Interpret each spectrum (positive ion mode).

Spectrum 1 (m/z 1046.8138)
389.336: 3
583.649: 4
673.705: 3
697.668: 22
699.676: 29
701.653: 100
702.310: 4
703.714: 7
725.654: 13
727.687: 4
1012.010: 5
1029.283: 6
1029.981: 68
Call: Ion formula probably C69H108NO6+. A better scan would help confirm this. Confidence 0.87. Retention time: 69.2 min.
Assigned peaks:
699.676 C51H87+
703.714 C51H91+

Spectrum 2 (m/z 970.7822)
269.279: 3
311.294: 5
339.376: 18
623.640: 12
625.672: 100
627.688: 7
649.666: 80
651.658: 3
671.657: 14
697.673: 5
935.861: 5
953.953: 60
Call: Ion formula probably C63H104NO6+. Retention time: 69.4 min.

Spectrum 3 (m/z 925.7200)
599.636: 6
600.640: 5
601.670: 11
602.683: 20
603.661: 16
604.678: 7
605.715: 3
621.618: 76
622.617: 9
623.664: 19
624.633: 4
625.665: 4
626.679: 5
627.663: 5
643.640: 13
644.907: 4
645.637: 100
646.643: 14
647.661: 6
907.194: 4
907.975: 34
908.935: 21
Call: C59H98NaO6+; most likely C59H98O6 as [M+Na]+. No structure assigned. Class: Glycerolipids. A better scan would help confirm this. Confidence 0.92. Retention time: 69.2 min.
Assigned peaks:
621.618 C41H81O3+
645.637 C47H81+

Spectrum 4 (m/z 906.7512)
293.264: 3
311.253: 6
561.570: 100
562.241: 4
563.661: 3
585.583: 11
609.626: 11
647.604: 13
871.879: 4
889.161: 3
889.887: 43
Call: Ion formula probably C58H100NO6+. Retention time: 69.0 min.

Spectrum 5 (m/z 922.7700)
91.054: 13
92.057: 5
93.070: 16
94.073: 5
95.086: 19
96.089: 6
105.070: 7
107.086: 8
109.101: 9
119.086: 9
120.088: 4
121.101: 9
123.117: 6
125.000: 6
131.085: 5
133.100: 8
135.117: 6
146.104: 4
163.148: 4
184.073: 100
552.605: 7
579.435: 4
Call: By mass alone: 135.117 C10H15+, 131.085 C10H11+, 123.117 C9H15+, 121.101 C9H13+, 119.086 C9H11+, 109.101 C8H13+, 107.086 C8H11+, 105.070 C8H9+, 95.086 C7H11+, 93.070 C7H9+, 91.054 C7H7+. Retention time: 69.0 min.

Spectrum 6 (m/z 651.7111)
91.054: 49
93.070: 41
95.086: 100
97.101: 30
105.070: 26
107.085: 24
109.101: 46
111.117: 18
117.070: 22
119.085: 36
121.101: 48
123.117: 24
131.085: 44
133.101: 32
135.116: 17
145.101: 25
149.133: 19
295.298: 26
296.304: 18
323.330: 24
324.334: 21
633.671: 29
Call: By mass alone: 149.133 C11H17+, 145.101 C11H13+, 133.101 C10H13+, 131.085 C10H11+, 123.117 C9H15+, 121.101 C9H13+, 119.085 C9H11+, 117.070 C9H9+, 111.117 C8H15+, 109.101 C8H13+, 107.085 C8H11+, 105.070 C8H9+, 97.101 C7H13+, 95.086 C7H11+, 93.070 C7H9+, 91.054 C7H7+. Candidate ion formulas, none certain: C43H91N2O+ (score 0.14, explains 91%). Retention time: 68.9 min.

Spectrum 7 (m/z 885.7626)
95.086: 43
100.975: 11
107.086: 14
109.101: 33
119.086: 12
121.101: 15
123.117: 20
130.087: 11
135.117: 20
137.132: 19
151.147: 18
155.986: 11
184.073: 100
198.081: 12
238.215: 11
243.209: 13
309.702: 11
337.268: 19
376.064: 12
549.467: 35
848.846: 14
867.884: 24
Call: By mass alone: 137.132 C10H17+, 135.117 C10H15+, 130.087 C6H12NO2+, 123.117 C9H15+, 121.101 C9H13+, 119.086 C9H11+, 109.101 C8H13+, 107.086 C8H11+, 95.086 C7H11+. Retention time: 69.0 min.

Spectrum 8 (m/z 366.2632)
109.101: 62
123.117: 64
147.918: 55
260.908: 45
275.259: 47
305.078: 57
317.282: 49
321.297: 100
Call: Ion formula probably C21H36NO4+. Retention time: 68.8 min.

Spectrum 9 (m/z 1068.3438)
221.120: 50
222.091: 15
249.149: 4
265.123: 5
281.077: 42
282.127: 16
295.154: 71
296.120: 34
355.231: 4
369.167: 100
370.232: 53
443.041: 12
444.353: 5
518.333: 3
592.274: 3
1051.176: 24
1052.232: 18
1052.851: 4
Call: Reads as siloxane background ion. A better scan would help confirm this. Confidence 0.93. Retention time: 68.9 min.

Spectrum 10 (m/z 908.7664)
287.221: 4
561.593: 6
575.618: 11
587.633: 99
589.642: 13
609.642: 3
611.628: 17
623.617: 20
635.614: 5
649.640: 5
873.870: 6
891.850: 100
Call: Ion formula probably C58H102NO6+. Retention time: 69.4 min.

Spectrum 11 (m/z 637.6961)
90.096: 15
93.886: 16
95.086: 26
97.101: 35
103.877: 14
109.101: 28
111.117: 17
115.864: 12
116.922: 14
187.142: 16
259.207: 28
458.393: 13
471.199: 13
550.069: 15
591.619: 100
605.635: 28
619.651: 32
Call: By mass alone: 111.117 C8H15+, 109.101 C8H13+, 97.101 C7H13+, 95.086 C7H11+. Retention time: 68.8 min.

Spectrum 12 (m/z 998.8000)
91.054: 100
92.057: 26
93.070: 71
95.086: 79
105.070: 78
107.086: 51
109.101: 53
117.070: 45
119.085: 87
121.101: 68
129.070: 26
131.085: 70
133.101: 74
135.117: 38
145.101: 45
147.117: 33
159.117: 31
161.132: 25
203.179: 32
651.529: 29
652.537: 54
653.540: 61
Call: By mass alone: 159.117 C12H15+, 147.117 C11H15+, 145.101 C11H13+, 135.117 C10H15+, 133.101 C10H13+, 131.085 C10H11+, 129.070 C10H9+, 121.101 C9H13+, 119.085 C9H11+, 117.070 C9H9+, 109.101 C8H13+, 107.086 C8H11+, 105.070 C8H9+, 95.086 C7H11+, 93.070 C7H9+, 91.054 C7H7+. Retention time: 69.4 min.

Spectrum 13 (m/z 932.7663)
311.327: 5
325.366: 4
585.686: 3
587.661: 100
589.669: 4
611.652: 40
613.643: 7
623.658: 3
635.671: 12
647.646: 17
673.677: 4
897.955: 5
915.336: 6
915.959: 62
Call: Ion formula probably C60H102NO6+. Retention time: 69.2 min.

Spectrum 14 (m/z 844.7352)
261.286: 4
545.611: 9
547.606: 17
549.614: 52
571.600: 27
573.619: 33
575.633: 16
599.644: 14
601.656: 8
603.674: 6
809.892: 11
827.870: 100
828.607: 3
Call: The ion is C53H98NO6+. A better scan would help confirm this. Retention time: 69.4 min.

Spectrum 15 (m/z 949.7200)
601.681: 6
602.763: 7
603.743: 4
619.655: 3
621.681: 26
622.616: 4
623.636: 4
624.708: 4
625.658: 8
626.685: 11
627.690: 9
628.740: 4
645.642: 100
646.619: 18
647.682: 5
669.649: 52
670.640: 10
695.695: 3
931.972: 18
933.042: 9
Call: Ion formula probably C61H98NaO6+. A better scan would help confirm this. Retention time: 68.9 min.

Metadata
Source: Mus musculus; MERS coronavirus
Mass spectrometer: LTQ Orbitrap Velos
Treatment: icMERS-CoV MA1 infection, 5x10^6 pfu
Time: day 4
Method: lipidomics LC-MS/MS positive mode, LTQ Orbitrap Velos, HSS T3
Material: lung
Strain: C57BL/6J-hDPP4
Dose: 5x10^6 pfu
Data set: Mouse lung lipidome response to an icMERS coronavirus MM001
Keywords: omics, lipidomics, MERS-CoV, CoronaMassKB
